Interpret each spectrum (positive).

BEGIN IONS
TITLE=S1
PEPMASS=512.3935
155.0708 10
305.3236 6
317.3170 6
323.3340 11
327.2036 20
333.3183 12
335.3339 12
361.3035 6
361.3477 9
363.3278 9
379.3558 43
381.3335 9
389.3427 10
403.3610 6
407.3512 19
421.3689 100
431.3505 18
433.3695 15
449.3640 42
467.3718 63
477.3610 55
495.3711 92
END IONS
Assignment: Losses from the precursor: CH3NO to 467.3718. By mass alone: 155.0708 C8H11O3+. Eluted at 3.8 min.

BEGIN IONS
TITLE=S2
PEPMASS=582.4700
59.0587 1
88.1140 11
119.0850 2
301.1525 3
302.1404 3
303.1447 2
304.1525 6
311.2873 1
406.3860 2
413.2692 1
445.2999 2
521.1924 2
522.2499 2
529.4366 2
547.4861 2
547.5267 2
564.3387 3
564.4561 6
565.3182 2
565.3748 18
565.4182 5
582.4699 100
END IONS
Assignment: Losses from the precursor: H2O to 564.4561. By mass alone: 119.0850 C9H11+. Eluted at 3.9 min.

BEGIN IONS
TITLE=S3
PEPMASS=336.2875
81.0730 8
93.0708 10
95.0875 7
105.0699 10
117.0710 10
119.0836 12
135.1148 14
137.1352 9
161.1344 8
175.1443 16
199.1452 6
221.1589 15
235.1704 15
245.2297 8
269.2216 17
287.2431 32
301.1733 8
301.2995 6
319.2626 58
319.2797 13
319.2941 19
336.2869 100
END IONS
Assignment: By mass alone: 105.0699 C8H9+. Eluted at 4.0 min.

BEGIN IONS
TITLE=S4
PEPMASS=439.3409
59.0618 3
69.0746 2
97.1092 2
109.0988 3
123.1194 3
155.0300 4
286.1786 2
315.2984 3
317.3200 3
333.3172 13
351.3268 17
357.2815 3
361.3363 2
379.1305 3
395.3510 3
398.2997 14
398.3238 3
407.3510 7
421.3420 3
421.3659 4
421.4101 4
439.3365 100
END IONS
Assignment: Losses from the precursor: CO2 to 395.3510. Eluted at 4.0 min.

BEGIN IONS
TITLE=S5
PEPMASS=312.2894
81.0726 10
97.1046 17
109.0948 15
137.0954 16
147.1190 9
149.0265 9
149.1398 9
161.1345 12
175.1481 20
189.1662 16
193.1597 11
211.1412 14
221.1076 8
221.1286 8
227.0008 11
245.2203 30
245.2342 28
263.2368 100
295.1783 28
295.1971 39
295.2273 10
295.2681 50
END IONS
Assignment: No annotation. Eluted at 4.1 min.

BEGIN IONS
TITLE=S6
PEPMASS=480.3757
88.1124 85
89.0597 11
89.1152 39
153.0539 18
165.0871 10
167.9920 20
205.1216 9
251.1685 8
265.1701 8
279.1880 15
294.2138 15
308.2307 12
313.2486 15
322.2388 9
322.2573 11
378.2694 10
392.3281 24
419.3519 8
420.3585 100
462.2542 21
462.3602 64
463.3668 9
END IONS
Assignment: By mass alone: 89.0597 C4H9O2+, 88.1124 C5H14N+. Eluted at 4.1 min.

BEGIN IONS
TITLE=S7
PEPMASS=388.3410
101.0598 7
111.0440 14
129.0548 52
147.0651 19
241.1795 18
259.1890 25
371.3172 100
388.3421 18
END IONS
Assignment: [M+NH4]+ of C22H42O4, probably Di(2-ethylhexyl) adipate, CCCCC(CC)COC(=O)CCCCC(=O)OCC(CC)CCCC. Confidence 0.85. Eluted at 4.2 min.
Chance of each structure for C22H42O4 [M+NH4]+: Di(2-ethylhexyl) adipate, CCCCC(CC)COC(=O)CCCCC(=O)OCC(CC)CCCC (0.85); Dioctyl adipate, CCCCCCCCOC(=O)CCCCC(=O)OCCCCCCCC (0.07); something else (0.08)
Peaks: 101.0598 C5H9O2+; 111.0440 C6H7O2+; 129.0548 C6H9O3+; 147.0651 C6H11O4+; 259.1890 C14H27O4+ (piece *OC(=O)CCCCC(=O)OCC(CC)CCCC); 371.3172 C22H43O4+ loss of NH3; 388.3421 precursor

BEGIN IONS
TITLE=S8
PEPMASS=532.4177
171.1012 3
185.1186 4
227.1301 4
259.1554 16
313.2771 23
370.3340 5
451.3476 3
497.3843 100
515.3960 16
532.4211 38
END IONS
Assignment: Ranked ion formulas (unconfirmed): C29H58NO7+ (68% of fragment height). Eluted at 4.2 min.

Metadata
Sample origin: Mus musculus
Material: tibialis anterior skeletal muscle
Health: muscular dystrophy model
Method: positive mode
Genotype: mdx/mTR mutant
Dataset: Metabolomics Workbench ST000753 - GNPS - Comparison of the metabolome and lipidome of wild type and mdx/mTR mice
